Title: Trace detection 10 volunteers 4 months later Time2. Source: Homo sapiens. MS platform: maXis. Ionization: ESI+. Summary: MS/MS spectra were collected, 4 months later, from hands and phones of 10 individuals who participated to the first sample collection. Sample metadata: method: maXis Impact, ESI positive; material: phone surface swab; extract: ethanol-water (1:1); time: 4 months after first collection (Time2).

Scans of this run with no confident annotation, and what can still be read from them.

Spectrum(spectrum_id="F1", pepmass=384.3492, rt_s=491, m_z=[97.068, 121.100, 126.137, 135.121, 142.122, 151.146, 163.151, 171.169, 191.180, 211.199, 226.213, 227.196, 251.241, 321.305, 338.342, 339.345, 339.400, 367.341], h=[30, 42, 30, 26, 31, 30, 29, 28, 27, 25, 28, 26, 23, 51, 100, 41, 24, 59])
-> Best ion formula, uncertain: C23H46NO3+.

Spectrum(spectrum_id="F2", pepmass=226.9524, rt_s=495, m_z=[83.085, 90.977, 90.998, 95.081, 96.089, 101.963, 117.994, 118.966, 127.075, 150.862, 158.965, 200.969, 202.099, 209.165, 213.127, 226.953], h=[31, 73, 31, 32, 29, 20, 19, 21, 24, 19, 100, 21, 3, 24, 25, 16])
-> Reads as inorganic or metal-containing ion. This scan alone may not settle the call.

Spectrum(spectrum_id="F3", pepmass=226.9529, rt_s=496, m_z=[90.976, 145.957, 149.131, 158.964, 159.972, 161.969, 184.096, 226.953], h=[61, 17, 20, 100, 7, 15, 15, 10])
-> Reads as inorganic or metal-containing ion.

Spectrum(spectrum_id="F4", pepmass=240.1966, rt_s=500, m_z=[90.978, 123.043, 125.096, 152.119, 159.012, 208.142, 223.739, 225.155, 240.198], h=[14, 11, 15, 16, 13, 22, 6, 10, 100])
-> Best ion formula, uncertain: C14H26NO2+. This scan alone may not settle the call.

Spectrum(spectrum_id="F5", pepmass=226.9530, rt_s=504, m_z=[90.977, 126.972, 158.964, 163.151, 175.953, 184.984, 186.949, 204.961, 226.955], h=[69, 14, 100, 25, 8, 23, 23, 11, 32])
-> Reads as salt cluster ion (C3HO4F3Na3+). This scan alone may not settle the call.

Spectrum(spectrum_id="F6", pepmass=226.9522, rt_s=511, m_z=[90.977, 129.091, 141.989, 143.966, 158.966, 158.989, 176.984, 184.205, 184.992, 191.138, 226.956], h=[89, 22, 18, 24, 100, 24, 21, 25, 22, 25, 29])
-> Reads as salt cluster ion (C3H3O6Na4+).

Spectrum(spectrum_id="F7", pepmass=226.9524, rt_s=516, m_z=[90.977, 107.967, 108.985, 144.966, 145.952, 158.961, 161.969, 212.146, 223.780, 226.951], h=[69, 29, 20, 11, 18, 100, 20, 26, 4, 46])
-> Reads as salt cluster ion (C3HO4F3Na3+). This scan alone may not settle the call.

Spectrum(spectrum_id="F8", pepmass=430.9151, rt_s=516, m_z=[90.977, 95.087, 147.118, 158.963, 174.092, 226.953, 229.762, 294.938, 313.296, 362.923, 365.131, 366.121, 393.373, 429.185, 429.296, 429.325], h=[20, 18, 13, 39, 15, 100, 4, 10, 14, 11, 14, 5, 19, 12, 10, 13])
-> Reads as inorganic or metal-containing ion.

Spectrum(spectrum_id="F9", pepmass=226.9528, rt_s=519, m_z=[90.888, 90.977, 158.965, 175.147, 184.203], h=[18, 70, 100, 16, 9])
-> Reads as salt cluster ion (C3HO4F3Na3+). This scan alone may not settle the call.

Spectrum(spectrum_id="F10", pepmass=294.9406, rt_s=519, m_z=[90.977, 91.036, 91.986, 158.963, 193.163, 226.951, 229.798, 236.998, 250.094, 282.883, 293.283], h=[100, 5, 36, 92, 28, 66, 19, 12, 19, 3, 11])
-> Reads as inorganic or metal-containing ion.

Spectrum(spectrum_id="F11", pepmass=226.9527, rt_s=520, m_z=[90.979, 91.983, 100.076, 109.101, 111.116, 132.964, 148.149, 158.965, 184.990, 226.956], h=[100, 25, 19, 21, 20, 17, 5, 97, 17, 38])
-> Reads as salt cluster ion (C3HO4F3Na3+).

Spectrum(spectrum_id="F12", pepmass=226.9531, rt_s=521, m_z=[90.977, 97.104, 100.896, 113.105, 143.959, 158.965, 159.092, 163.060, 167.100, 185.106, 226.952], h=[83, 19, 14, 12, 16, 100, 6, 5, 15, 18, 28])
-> Reads as inorganic or metal-containing ion. This scan alone may not settle the call.

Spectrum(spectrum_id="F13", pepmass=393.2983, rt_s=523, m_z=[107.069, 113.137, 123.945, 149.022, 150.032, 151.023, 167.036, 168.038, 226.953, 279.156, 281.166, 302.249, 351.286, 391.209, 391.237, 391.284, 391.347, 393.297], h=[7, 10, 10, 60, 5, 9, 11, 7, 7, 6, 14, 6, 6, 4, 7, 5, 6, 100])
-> Best ion formula, uncertain: C22H42NaO4+. This scan alone may not settle the call.

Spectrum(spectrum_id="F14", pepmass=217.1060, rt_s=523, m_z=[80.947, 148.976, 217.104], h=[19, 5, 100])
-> Reads as inorganic or metal-containing ion. This scan alone may not settle the call.

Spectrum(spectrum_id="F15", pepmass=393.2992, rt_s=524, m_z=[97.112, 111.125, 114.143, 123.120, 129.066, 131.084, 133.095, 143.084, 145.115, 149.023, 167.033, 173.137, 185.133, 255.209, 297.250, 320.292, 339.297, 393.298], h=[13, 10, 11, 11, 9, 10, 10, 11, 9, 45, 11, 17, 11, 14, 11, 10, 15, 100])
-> Best ion formula, uncertain: C22H42NaO4+. This scan alone may not settle the call.

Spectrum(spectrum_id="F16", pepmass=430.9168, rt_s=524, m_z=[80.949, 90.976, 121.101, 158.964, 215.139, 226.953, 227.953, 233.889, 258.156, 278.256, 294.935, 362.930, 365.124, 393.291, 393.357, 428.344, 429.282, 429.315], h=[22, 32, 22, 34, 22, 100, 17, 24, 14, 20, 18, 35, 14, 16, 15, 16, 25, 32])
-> Reads as inorganic or metal-containing ion. This scan alone may not settle the call.

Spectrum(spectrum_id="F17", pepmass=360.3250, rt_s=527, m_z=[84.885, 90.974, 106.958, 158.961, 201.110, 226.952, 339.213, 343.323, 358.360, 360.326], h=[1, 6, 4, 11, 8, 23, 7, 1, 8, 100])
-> Best ion formula, uncertain: C22H43NNaO+. This ion alone may not settle the call.

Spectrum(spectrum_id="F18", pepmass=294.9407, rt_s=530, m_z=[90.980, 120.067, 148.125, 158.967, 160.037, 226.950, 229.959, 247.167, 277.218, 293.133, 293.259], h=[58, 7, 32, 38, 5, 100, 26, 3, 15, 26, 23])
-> Reads as inorganic or metal-containing ion.

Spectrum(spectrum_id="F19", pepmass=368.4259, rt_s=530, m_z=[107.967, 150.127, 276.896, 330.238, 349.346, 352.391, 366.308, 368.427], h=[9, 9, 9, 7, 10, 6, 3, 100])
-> Best ion formula, uncertain: C25H54N+.

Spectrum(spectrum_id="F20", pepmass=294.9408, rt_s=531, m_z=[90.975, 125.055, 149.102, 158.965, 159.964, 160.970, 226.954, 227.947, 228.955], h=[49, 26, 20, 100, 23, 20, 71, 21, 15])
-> Reads as inorganic or metal-containing ion.

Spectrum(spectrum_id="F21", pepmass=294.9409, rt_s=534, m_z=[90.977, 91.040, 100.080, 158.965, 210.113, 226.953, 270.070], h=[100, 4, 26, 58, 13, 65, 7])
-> Reads as inorganic or metal-containing ion.

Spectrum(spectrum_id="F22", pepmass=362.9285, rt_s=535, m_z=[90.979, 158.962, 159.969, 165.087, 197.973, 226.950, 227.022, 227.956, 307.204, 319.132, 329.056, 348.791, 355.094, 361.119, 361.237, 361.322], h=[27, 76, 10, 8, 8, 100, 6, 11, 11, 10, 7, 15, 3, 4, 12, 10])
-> Reads as inorganic or metal-containing ion. This scan alone may not settle the call.

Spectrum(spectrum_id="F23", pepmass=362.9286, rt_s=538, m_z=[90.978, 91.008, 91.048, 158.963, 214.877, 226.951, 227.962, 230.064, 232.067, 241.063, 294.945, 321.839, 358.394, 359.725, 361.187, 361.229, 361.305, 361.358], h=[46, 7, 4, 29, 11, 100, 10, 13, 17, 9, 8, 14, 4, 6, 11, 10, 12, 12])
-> Reads as inorganic or metal-containing ion. This scan alone may not settle the call.

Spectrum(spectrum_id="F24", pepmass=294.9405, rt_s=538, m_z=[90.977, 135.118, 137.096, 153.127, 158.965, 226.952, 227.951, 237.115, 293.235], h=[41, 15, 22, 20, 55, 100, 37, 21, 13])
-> Reads as inorganic or metal-containing ion.

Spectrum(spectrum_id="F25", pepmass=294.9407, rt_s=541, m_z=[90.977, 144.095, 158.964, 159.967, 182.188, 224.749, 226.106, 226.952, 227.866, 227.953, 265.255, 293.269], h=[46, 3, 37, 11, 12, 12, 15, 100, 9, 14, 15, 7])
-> Reads as inorganic or metal-containing ion.
